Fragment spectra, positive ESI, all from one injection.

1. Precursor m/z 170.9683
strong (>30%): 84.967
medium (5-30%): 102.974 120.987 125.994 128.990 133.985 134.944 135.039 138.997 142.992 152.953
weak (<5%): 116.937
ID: Reads as inorganic or metal-containing ion. Confidence 0.80. Eluted at 82 s.

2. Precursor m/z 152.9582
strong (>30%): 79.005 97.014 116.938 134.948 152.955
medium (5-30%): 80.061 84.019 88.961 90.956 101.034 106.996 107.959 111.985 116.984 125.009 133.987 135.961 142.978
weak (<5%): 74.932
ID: Mass differences fit H2O to 134.948, 2 H2O to 116.938. Formula: undetermined. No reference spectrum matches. Eluted at 83 s.

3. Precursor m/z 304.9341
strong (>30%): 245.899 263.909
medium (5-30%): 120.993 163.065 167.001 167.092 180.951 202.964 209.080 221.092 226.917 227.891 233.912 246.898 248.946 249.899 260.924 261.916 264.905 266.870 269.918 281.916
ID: Reads as inorganic or metal-containing ion. This scan alone may not settle the call. Confidence 0.76. Eluted at 83 s.

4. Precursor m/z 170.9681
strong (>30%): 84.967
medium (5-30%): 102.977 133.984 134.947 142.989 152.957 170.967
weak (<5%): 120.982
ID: Reads as inorganic or metal-containing ion. Confidence 0.80. Eluted at 84 s.

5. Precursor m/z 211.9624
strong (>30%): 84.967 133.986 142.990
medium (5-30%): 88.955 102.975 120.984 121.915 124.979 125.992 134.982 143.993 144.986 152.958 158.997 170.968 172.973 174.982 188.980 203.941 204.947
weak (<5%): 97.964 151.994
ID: Reads as inorganic or metal-containing ion. Confidence 0.80. Eluted at 84 s.

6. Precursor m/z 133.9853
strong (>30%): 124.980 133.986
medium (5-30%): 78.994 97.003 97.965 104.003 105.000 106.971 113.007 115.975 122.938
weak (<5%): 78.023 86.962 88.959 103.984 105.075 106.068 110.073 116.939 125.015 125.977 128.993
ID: Mass differences fit H2O to 115.975, 2 H2O to 97.965. Formula: undetermined. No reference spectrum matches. Eluted at 85 s.

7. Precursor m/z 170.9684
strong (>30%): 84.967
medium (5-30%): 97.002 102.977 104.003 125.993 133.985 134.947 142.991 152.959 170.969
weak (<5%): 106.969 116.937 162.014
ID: Reads as inorganic or metal-containing ion. Confidence 0.80. Eluted at 85 s.

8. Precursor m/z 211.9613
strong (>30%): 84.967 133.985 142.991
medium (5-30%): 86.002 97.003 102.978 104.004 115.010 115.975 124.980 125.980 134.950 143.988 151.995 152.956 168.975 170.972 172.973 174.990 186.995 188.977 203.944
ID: Reads as inorganic or metal-containing ion. Confidence 0.80. Eluted at 85 s.

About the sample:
Organism or sample type: Mus musculus
Acquired on: impact
This injection: time: 8 weeks post-infection; treatment: uninfected control; extract: organic (dichloromethane:methanol 3:1); material: ear tissue, lesion-adjacent edge or matched edge
Project: Leishmania major ear infection Apr 2017
Repository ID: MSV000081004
